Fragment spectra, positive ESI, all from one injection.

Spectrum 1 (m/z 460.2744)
(69.0342, 52) C4H5O+
(81.0342, 12)
(83.0500, 22)
(85.0292, 16)
(91.0551, 40)
(107.0866, 145) C8H11+
(111.0451, 16)
(119.0867, 999) C9H11+
(129.0558, 20)
(133.0660, 19)
(135.0817, 203) C9H11O+
(147.0665, 12)
(281.1410, 34)
(415.2144, 66) C24H31O6+
ID: Best ion formula, uncertain: C26H38NO6+. A better scan would help confirm this. RT 6.7 min.

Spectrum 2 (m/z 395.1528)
(70.0266, 63)
(81.0709, 71) C6H9+
(98.9624, 60)
(107.0502, 999) C7H7O+
(118.0625, 66)
(153.0559, 187) C8H9O3+
(177.0561, 126) C10H9O3+
(183.0673, 169) C9H11O4+
(195.0670, 377) C10H11O4+
(289.1090, 164) C16H17O5+
(301.1100, 585) C17H17O5+
ID: Best ion formula, uncertain: C23H23O6+. A better scan would help confirm this. RT 6.7 min.

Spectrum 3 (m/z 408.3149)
(93.0707, 200) C7H9+
(95.0863, 186) C7H11+
(107.0864, 205) C8H11+
(119.0866, 189) C9H11+
(133.1024, 180) C10H13+
(145.1025, 643) C11H13+
(147.1182, 190) C11H15+
(149.1340, 196) C11H17+
(193.0507, 215) C10H9O4+
(309.2600, 787) C23H33+
(337.2580, 221)
(355.2659, 737) C24H35O2+
(373.2766, 999) C24H37O3+
(391.2877, 472) C24H39O4+
ID: Best ion formula, uncertain: C24H42NO4+. Likely class: Steroids and steroid derivatives. A better scan would help confirm this. RT 6.6 min.

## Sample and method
Species: Mus musculus
MS platform: Q Exactive
Study: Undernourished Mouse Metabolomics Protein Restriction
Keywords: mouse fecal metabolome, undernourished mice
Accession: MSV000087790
